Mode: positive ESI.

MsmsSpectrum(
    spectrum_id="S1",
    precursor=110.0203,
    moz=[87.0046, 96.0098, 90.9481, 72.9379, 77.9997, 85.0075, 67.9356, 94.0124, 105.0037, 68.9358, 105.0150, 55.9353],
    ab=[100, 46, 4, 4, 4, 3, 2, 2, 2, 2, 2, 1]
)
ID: Reads as magnesium adduct ion (MgC2H4N3O+). Estimated probability 0.92. RT 2398 s.

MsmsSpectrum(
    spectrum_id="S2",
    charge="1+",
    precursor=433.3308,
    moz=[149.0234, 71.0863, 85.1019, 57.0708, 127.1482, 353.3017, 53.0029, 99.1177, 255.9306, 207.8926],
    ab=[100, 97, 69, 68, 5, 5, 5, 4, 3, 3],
    ann=["C8H5O3+", "C5H11+", "C6H13+", "C4H9+", "C9H19+", "", "C3HO+", "C7H15+", "", ""]
)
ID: Ion C27H45O4+, likely [M+H]+ of C27H44O4; structure open. Estimated probability 0.92. RT 2401 s.
Structure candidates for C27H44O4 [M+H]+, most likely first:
- CC(C)CCCCCCCOC(=O)c1ccccc1C(=O)OCCCCCCC(C)C 0.14
- 2-O-decyl 1-O-nonyl benzene-1,2-dicarboxylate, CCCCCCCCCCOC(=O)c1ccccc1C(=O)OCCCCCCCCC 0.09
- other 0.77

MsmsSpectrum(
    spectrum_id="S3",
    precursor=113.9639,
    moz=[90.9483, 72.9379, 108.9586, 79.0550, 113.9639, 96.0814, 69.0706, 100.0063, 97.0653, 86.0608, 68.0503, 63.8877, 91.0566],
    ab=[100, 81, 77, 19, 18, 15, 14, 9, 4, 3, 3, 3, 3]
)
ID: Reads as iron adduct ion (FeC2H4NO+). Estimated probability 0.97. RT 2403 s.

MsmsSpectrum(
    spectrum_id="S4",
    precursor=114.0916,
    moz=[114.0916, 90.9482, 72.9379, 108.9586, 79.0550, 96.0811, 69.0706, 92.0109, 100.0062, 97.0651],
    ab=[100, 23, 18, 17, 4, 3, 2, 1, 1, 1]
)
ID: Tentative composition C6H12NO+. RT 2404 s.

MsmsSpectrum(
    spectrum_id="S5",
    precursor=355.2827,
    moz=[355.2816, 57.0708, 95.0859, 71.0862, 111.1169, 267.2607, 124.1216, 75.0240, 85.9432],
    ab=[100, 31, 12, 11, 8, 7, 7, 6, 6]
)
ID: Low-mass fragments fit 111.1169 C8H15+, 95.0859 C7H11+, 71.0862 C5H11+. RT 2405 s.

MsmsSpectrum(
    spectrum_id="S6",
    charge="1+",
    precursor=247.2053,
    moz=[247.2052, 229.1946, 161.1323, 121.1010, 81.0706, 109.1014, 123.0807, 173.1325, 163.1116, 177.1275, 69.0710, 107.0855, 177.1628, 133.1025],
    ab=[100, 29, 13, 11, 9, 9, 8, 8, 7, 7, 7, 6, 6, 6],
    ann=["precursor", "", "C12H17+ (loss of C5H10O)", "C9H13+ (loss of C8H14O)", "C6H9+ (loss of C11H18O)", "C8H13+ (loss of C9H14O)", "C8H11O+ (loss of C9H16)", "C13H17+ (loss of C4H10O)", "C11H15O+ (loss of C6H12)", "C12H17O+ (loss of C5H10)", "C5H9+ (loss of C12H18O)", "C8H11+ (loss of C9H16O)", "", "C10H13+ (loss of C7H14O)"]
)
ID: Ion formula C17H27O+; adduct and structure open. Estimated probability 1.00. RT 2406 s.
Structure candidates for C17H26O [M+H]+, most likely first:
- Acetylcedrene, CC(=O)C1=C(C)C2CC3(C1)C(C)CCC3C2(C)C 0.26
- C=CC1(C)C(=O)CC23CC1C(C)(C)C2CCC3C 0.10
- CC1(C)CCCC2=C1CCC1(C)CCC(=O)C21C 0.09
- C=CC(=O)C1=C(C)CCC2C(C)(C)CCCC12C 0.05
- CC(=O)CC1=CCC23CC1C(C)(C)C2CCC3C 0.04
- other 0.46

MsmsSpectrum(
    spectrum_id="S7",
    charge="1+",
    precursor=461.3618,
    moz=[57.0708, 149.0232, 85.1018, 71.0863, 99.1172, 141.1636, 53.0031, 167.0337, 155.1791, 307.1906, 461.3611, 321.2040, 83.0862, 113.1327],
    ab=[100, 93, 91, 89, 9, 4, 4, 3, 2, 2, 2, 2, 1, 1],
    ann=["C4H9+", "C8H5O3+", "C6H13+", "C5H11+", "C7H15+", "", "", "", "", "", "precursor", "", "", ""]
)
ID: [M+H]+ of C29H48O4; a weak lead is CC(C)CCCCCCCCOC(=O)c1ccccc1C(=O)OCCCCCCCC(C)C or something close to it. Likely class: Benzene and substituted derivatives. Estimated probability 0.51. RT 2407 s.
Structure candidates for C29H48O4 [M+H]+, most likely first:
- CC(C)CCCCCCCCOC(=O)c1ccccc1C(=O)OCCCCCCCC(C)C 0.16
- 1-O-decyl 2-O-undecyl benzene-1,2-dicarboxylate, CCCCCCCCCCCOC(=O)c1ccccc1C(=O)OCCCCCCCCCC 0.08
- CC(C)CCCCCCCCCCOC(=O)c1ccccc1C(=O)OCCCCCC(C)C 0.05
- 1-O-decyl 2-O-(9-methyldecyl) benzene-1,2-dicarboxylate, CCCCCCCCCCOC(=O)c1ccccc1C(=O)OCCCCCCCCC(C)C 0.04
- 2-O-(8-methylnonyl) 1-O-undecyl benzene-1,2-dicarboxylate, CCCCCCCCCCCOC(=O)c1ccccc1C(=O)OCCCCCCCC(C)C 0.03
- other 0.64

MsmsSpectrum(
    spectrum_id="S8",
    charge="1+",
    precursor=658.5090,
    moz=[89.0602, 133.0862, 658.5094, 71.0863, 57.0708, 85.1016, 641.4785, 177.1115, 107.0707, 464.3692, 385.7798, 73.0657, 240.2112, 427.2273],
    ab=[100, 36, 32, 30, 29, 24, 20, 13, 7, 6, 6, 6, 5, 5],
    ann=["C4H9O2+", "C6H13O3+", "precursor", "C5H11+", "C4H9+", "C6H13+", "", "", "C4H11O3+", "", "", "C4H9O+", "", ""]
)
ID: [M+NH4]+ of C33H68O11; a weak lead is C13-Alcohol-10-ethoxylate, CCCCCCCCCCCCCOCCOCCOCCOCCOCCOCCOCCOCCOCCOCCO or something close to it. Estimated probability 0.52. RT 2409 s.
Structure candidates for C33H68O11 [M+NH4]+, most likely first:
- C13-Alcohol-10-ethoxylate, CCCCCCCCCCCCCOCCOCCOCCOCCOCCOCCOCCOCCOCCOCCO 0.38
- CC(C)CCCCCCCCCCOCCOCCOCCOCCOCCOCCOCCOCCOCCOCCO 0.04
- other 0.58

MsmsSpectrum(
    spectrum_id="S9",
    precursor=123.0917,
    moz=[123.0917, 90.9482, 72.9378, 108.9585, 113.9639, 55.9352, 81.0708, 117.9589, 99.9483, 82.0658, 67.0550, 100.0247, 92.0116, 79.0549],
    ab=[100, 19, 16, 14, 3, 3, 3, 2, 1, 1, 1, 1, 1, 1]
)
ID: Tentative composition C7H11N2+. The call may need more than this one scan. RT 2412 s.

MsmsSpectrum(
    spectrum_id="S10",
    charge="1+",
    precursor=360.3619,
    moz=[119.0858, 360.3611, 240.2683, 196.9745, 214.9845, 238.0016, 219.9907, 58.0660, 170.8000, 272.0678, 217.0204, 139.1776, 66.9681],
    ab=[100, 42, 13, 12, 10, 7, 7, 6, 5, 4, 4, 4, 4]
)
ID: Low-mass fragments fit 119.0858 C9H11+. Tentative formulas, best first: C25H46N+, score 0.14. RT 2419 s.

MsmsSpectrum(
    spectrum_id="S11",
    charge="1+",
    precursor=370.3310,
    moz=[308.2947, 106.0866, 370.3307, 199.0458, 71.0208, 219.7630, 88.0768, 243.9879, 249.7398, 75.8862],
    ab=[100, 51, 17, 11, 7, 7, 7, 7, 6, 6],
    ann=["C20H38NO+ (loss of C2H6O2)", "C4H12NO2+", "precursor", "", "", "", "C4H10NO+", "", "", ""]
)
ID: [M+H]+ of C22H43NO3; a weak lead is 11-(undecanoylamino)undecanoic acid, CCCCCCCCCCC(=O)NCCCCCCCCCCC(=O)O or something close to it. A better scan would help confirm this. Estimated probability 0.50. RT 2420 s.

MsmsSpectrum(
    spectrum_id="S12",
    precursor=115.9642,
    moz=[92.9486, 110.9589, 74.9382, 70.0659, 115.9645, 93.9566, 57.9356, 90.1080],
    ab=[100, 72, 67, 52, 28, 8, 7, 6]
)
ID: Reads as inorganic or metal-containing ion. Estimated probability 0.80. RT 2424 s.

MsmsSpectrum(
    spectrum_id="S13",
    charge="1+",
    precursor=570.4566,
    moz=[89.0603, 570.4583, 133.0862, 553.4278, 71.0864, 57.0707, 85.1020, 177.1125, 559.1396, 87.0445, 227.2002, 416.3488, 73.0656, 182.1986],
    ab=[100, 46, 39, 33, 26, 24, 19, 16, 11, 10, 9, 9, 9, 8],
    ann=["C4H9O2+", "precursor", "C6H13O3+", "", "C5H11+", "C4H9+", "C6H13+", "C8H17O4+", "", "C4H7O2+", "", "", "C4H9O+", ""]
)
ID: [M+NH4]+ of C29H60O9; a weak lead is CCCCCCCCCCCCCOCCOCCOCCOCCOCCOCCOCCOCCO or something close to it. Estimated probability 0.52. RT 2426 s.
Structure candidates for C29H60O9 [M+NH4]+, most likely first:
- CCCCCCCCCCCCCOCCOCCOCCOCCOCCOCCOCCOCCO 0.52
- CC(C)CCCCCCCCCCOCCOCCOCCOCCOCCOCCOCCOCCO 0.05
- CCCCCCCCCCCC(C)OCCOCCOCCOCCOCCOCCOCCOCCO 0.04
- other 0.39

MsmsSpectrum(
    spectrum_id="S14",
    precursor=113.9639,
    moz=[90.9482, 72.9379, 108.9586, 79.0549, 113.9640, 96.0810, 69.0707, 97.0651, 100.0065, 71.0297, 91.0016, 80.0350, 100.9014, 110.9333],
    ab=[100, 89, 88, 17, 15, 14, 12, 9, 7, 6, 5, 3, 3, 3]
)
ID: Reads as iron adduct ion (FeC2H4NO+). Estimated probability 0.97. RT 2426 s.

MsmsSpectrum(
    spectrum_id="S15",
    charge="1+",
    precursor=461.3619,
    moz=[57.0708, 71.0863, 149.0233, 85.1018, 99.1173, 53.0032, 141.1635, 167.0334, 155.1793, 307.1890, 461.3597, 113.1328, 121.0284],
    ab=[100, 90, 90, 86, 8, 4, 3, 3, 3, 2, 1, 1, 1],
    ann=["C4H9+", "C5H11+", "C8H5O3+", "C6H13+", "C7H15+", "", "", "", "", "", "precursor", "", ""]
)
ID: [M+H]+ of C29H48O4; a weak lead is CC(C)CCCCCCCCOC(=O)c1ccccc1C(=O)OCCCCCCCC(C)C or something close to it. Estimated probability 0.51. RT 2430 s.
Structure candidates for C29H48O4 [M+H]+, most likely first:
- CC(C)CCCCCCCCOC(=O)c1ccccc1C(=O)OCCCCCCCC(C)C 0.16
- 1-O-decyl 2-O-undecyl benzene-1,2-dicarboxylate, CCCCCCCCCCCOC(=O)c1ccccc1C(=O)OCCCCCCCCCC 0.08
- CC(C)CCCCCCCCCCOC(=O)c1ccccc1C(=O)OCCCCCC(C)C 0.05
- 1-O-decyl 2-O-(9-methyldecyl) benzene-1,2-dicarboxylate, CCCCCCCCCCOC(=O)c1ccccc1C(=O)OCCCCCCCCC(C)C 0.04
- 2-O-(8-methylnonyl) 1-O-undecyl benzene-1,2-dicarboxylate, CCCCCCCCCCCOC(=O)c1ccccc1C(=O)OCCCCCCCC(C)C 0.03
- other 0.64

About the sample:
Mass spectrometer: Q Exactive
Method: iterative inclusion list acquisition
Material: sewage sludge
Dataset: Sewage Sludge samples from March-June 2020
